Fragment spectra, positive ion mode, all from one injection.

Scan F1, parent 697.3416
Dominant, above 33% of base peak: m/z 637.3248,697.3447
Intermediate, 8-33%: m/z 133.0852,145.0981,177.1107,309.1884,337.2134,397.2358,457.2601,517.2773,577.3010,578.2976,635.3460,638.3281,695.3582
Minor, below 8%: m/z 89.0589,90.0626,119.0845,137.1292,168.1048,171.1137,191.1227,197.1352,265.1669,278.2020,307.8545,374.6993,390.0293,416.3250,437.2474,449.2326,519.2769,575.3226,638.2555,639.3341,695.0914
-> Neutral losses: C6H12O6 to 517.2773. Low-mass fragments fit 119.0845 C9H11+, 89.0589 C4H9O2+. Often a marker: 89.0589 (polyethylene glycol unit); isomers are possible. Formula: undetermined. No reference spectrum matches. It comes off at 6.1 min.

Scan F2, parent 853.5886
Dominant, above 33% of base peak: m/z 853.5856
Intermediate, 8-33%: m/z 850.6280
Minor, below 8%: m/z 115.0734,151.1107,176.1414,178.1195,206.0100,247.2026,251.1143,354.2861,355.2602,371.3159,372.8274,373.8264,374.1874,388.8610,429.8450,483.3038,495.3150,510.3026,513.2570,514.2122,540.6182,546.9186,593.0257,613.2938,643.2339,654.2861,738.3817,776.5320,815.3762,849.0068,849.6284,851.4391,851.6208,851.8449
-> Best ion formula, uncertain: C42H86NaO15+. This ion alone may not settle the call. It comes off at 6.1 min.

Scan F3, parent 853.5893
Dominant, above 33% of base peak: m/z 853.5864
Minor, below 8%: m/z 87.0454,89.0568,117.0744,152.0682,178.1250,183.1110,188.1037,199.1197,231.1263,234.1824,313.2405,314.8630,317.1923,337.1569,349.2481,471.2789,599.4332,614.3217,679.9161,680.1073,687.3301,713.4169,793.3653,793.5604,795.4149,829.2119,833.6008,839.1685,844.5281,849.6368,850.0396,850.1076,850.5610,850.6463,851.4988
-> Best ion formula, uncertain: C42H86NaO15+. This ion alone may not settle the call. It comes off at 6.1 min.

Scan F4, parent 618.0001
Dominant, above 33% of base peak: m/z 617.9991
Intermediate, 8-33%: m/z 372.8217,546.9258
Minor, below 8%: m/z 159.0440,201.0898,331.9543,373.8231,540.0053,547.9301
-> Reads as inorganic or metal-containing ion. It comes off at 6.1 min.

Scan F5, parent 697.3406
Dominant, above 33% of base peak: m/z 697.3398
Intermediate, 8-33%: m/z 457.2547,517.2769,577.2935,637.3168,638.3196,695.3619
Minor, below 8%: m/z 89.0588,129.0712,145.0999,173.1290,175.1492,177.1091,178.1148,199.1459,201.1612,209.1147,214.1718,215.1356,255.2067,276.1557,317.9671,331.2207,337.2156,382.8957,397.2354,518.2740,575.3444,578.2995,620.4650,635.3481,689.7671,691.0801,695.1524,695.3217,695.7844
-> Best ion formula, uncertain: C33H54NaO14+. This scan alone may not settle the call. It comes off at 6.1 min.

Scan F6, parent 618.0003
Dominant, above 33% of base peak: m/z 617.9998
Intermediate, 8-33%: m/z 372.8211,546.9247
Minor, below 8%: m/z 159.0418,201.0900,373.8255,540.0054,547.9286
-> Reads as inorganic or metal-containing ion. It comes off at 6.1 min.

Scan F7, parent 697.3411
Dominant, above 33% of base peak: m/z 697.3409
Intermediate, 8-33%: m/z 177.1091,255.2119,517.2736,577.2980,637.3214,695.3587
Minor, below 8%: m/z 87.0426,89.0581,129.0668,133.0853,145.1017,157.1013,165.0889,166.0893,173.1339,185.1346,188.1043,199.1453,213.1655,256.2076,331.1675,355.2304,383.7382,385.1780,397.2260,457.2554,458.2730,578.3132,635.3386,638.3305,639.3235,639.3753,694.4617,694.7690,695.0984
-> Best ion formula, uncertain: C33H54NaO14+. This scan alone may not settle the call. It comes off at 6.1 min.

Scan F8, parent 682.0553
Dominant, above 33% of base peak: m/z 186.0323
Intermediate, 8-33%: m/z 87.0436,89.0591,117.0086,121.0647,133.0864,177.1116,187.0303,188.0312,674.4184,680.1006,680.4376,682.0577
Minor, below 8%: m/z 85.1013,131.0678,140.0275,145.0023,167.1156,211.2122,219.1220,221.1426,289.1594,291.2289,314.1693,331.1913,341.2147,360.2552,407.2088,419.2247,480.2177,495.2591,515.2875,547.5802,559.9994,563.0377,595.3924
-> Low-mass fragments fit 121.0647 C8H9O+, 89.0591 C4H9O2+, 87.0436 C4H7O2+, 85.1013 C6H13+. Often a marker: 89.0591 (polyethylene glycol unit); isomers are possible. Formula: undetermined. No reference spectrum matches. It comes off at 6.1 min.

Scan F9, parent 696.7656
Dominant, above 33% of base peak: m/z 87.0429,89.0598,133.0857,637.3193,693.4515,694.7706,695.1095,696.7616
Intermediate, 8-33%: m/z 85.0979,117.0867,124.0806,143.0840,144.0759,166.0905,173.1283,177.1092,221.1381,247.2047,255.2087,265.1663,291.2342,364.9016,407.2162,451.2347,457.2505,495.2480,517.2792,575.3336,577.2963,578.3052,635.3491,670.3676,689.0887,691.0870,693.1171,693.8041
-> Low-mass fragments fit 143.0840 C11H11+, 133.0857 C6H13O3+, 89.0598 C4H9O2+, 87.0429 C4H7O2+. Often a marker: 133.0857 (polyethylene glycol unit), 89.0598 (polyethylene glycol unit); isomers are possible. Formula: undetermined. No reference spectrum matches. It comes off at 6.2 min.

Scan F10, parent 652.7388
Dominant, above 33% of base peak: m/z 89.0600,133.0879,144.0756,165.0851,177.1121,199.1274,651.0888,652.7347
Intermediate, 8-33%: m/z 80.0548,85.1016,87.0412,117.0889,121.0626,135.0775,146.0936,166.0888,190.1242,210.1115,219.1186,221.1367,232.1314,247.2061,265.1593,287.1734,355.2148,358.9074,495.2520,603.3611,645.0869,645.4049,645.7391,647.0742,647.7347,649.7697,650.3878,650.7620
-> Low-mass fragments fit 144.0756 C5H10N3O2+, 89.0600 C4H9O2+, 85.1016 C6H13+. Often a marker: 89.0600 (polyethylene glycol unit); isomers are possible. Formula: undetermined. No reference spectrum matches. It comes off at 6.2 min.

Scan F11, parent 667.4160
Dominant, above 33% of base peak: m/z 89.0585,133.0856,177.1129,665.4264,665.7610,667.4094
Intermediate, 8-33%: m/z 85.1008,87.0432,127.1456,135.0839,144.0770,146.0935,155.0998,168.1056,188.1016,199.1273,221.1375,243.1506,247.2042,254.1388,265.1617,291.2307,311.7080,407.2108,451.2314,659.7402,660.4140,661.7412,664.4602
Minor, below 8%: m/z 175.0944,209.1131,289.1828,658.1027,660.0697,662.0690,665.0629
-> Low-mass fragments fit 133.0856 C6H13O3+, 89.0585 C4H9O2+, 87.0432 C4H7O2+, 85.1008 C6H13+. Often a marker: 133.0856 (polyethylene glycol unit), 89.0585 (polyethylene glycol unit); isomers are possible. Formula: undetermined. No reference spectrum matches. It comes off at 6.2 min.

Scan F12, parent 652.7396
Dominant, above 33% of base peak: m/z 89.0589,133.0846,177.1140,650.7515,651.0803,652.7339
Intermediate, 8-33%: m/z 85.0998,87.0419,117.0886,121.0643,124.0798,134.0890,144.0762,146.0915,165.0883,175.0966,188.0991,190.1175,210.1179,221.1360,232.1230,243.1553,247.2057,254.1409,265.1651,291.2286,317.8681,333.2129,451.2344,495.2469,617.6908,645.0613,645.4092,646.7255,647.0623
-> Low-mass fragments fit 89.0589 C4H9O2+, 85.0998 C6H13+. Often a marker: 89.0589 (polyethylene glycol unit); isomers are possible. Formula: undetermined. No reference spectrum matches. It comes off at 6.2 min.

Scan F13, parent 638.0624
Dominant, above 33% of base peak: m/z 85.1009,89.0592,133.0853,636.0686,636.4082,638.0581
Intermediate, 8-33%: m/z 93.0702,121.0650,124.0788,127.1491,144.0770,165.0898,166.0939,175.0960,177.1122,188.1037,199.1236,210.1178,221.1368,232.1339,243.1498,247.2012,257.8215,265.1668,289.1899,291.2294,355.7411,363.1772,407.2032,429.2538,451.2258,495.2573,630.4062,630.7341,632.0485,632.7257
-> Low-mass fragments fit 121.0650 C8H9O+, 93.0702 C7H9+, 89.0592 C4H9O2+, 85.1009 C6H13+. Often a marker: 89.0592 (polyethylene glycol unit); isomers are possible. Formula: undetermined. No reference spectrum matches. It comes off at 6.2 min.

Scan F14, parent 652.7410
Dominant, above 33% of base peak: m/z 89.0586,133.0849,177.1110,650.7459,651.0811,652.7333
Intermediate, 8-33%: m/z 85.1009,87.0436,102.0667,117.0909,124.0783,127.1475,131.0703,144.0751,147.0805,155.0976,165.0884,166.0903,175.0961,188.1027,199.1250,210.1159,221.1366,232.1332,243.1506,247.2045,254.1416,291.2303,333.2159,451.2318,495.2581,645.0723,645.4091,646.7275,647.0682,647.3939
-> Low-mass fragments fit 144.0751 C5H10N3O2+, 131.0703 C6H11O3+, 127.1475 C9H19+, 117.0909 C6H13O2+, 89.0586 C4H9O2+, 87.0436 C4H7O2+, 85.1009 C6H13+. Often a marker: 89.0586 (polyethylene glycol unit); isomers are possible. Formula: undetermined. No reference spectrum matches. It comes off at 6.2 min.

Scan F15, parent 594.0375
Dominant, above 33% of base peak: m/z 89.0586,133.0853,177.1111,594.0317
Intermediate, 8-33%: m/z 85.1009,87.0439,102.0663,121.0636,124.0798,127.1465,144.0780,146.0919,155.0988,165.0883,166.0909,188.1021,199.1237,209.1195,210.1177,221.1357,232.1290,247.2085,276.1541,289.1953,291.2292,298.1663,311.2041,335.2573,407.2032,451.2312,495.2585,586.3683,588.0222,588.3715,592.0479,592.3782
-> Low-mass fragments fit 127.1465 C9H19+, 89.0586 C4H9O2+, 87.0439 C4H7O2+, 85.1009 C6H13+. Often a marker: 89.0586 (polyethylene glycol unit); isomers are possible. Formula: undetermined. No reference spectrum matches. It comes off at 6.2 min.

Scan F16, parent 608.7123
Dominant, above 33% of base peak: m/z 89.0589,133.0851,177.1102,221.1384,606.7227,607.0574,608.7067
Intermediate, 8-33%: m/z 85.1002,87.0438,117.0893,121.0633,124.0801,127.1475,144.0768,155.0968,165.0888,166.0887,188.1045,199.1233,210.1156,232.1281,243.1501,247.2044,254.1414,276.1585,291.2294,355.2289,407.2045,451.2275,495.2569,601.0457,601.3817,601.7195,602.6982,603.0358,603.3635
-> Low-mass fragments fit 127.1475 C9H19+, 89.0589 C4H9O2+, 87.0438 C4H7O2+, 85.1002 C6H13+. Often a marker: 89.0589 (polyethylene glycol unit); isomers are possible. Formula: undetermined. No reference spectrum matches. It comes off at 6.2 min.

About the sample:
Sample origin: Homo sapiens
Acquired on: maXis impact HD
Method: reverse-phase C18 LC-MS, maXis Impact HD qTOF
Extract: 90% ethanol-water
Material: stool (fecal swab)
Title: American Gut Phase 1 - Metabolomics
Repository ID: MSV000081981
